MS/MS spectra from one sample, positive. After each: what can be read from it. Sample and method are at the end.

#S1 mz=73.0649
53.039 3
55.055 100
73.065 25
C4H9O+; most likely C4H8O as [M+H]+. No structure assigned. RT 857 s. Energy setting: 30.
Structure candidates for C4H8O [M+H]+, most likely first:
- Butanal, CCCC=O 18%
- 2-methylpropanal, CC(C)C=O 9%
- Butanone, CCC(C)=O 7%
- Cyclobutanol, OC1CCC1 5%
- Tetrahydrofuran, C1CCOC1 3%
- other 58%
Peaks:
- 73.065 C4H9O+ precursor
- 55.055 C4H7+ (H2O lost)

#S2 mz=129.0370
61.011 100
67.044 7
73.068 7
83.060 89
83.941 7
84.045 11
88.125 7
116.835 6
[M+H]+ of C6H8OS; best candidate, uncertain: Furfuryl methyl sulfide, CSCc1ccco1. The spectrum may be mixed. RT 844 s. Energy setting: 30.

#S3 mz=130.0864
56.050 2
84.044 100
[M+H]+ of C6H11NO2; best candidate, uncertain: Pipecolic acid, O=C(O)C1CCCCN1. The spectrum may be mixed. RT 851 s. Energy setting: 30.
Structure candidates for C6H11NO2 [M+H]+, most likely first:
- Pipecolic acid, O=C(O)C1CCCCN1 65%
- other 35%
Peaks:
- 84.044 C4H6NO+ (C2H6O lost)

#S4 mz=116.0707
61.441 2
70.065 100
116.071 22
Likely Proline, O=C(O)C1CCCN1 (C5H9NO2, [M+H]+). This scan alone may not settle the call. RT 847 s. Energy setting: 30.
Structure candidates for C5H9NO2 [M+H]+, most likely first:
- Proline, O=C(O)C1CCCN1 84%
- other 16%
Peaks:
- 116.071 C5H10NO2+ precursor
- 70.065 C4H8N+ pyrrolinium (proline/pyrrolidine immonium)

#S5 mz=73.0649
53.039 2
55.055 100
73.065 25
The ion is C4H9O+. RT 847 s. Energy setting: 30.
Structure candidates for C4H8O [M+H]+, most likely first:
- 2-methylpropanal, CC(C)C=O 14%
- Butanone, CCC(C)=O 8%
- Butanal, CCCC=O 4%
- other 74%
Peaks:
- 73.065 C4H9O+ precursor
- 55.055 C4H7+ (H2O lost)

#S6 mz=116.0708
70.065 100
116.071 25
C5H10NO2+; most likely C5H9NO2 as [M+H]+. No structure assigned. Likely class: Carboxylic acids and derivatives. This scan alone may not settle the call. RT 857 s. Energy setting: 30.
Structure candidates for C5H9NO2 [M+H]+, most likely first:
- Proline, O=C(O)C1CCCN1 32%
- other 68%
Peaks:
- 116.071 C5H10NO2+ precursor
- 70.065 C4H8N+ (CH2O2 lost)

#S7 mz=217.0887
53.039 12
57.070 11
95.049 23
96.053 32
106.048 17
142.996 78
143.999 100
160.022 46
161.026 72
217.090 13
Reads as magnesium adduct ion (MgC4H16N3O4Na+). RT 855 s. Energy setting: 30.

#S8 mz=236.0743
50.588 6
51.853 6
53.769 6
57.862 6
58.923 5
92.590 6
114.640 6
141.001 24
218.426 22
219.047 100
The ion is C12H14NO2S+. RT 845 s. Energy setting: 30.
Peaks:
- 219.047 C12H11O2S+ (NH3 lost)
- 141.001 C6H5O2S+ (C6H9N lost)

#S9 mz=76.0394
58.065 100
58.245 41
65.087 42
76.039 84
Tentative composition C2H6NO2+. This scan alone may not settle the call. Some main peaks are unassigned, so the spectrum may be mixed. RT 856 s. Energy setting: 30.

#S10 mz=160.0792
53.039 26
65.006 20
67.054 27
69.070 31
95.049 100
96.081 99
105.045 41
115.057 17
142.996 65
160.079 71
[M+H]+ of C7H13NOS; best candidate, uncertain: 6-methylsulfinylhexanenitrile, C[S+]([O-])CCCCCC#N. RT 847 s. Energy setting: 30.
Structure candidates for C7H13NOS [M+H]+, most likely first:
- 6-methylsulfinylhexanenitrile, C[S+]([O-])CCCCCC#N 52%
- 6-(methylthio)hexanenitrile oxide, CSCCCCCC#[N+][O-] 7%
- other 41%
Peaks:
- 160.079 C7H14NOS+ precursor
- 115.057 C6H11S+ (CH3NO lost)
- 96.081 C6H10N+ (CH4OS lost)
- 95.049 C6H7O+ (CH7NS lost)
- 69.070 C5H9+ (C2H5NOS lost)
- 67.054 C5H7+ (C2H7NOS lost)
- 65.006 CH5OS+ (C6H9N lost)
- 53.039 C4H5+ (C3H9NOS lost)

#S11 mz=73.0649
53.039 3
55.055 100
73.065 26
The ion is C4H9O+. RT 851 s. Energy setting: 30.
Structure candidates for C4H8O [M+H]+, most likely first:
- Butanone, CCC(C)=O 14%
- 2-methylpropanal, CC(C)C=O 13%
- Butanal, CCCC=O 3%
- other 70%
Peaks:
- 73.065 C4H9O+ precursor
- 55.055 C4H7+ (H2O lost)

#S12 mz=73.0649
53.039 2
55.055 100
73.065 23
C4H9O+; most likely C4H8O as [M+H]+. No structure assigned. Likely class: Organooxygen compounds. RT 854 s. Energy setting: 30.
Structure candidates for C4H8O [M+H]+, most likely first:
- Butanone, CCC(C)=O 47%
- 2-methylpropanal, CC(C)C=O 11%
- other 42%
Peaks:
- 73.065 C4H9O+ precursor
- 55.055 C4H7+ (H2O lost)

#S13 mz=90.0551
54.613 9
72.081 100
The ion is C3H8NO2+. This scan alone may not settle the call. Some main peaks are unassigned, so the spectrum may be mixed. RT 844 s. Energy setting: 30.

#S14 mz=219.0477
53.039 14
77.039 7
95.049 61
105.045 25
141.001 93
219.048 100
Likely Diphenylsulfone, O=S(=O)(c1ccccc1)c1ccccc1 (C12H10O2S, [M+H]+). RT 847 s. Energy setting: 30.
Structure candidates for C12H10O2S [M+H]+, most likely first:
- Diphenylsulfone, O=S(=O)(c1ccccc1)c1ccccc1 90%
- other 10%
Peaks:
- 219.048 C12H11O2S+ precursor
- 141.001 C6H5O2S+ (piece *S(=O)(=O)c1ccccc1)
- 95.049 C6H7O+ (C6H4OS lost)
- 77.039 C6H5+ phenyl
- 53.039 C4H5+ (C8H6O2S lost)

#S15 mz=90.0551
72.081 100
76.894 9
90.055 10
The ion is C3H8NO2+. This scan alone may not settle the call. Some main peaks are unassigned, so the spectrum may be mixed. RT 856 s. Energy setting: 30.

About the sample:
Source: Arabidopsis thaliana
MS platform: Thermo Q Exactive HF hybrid Orbitrap
Sample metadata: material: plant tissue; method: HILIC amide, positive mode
Title: Arabidopsis Nit1 knockout metabolomics
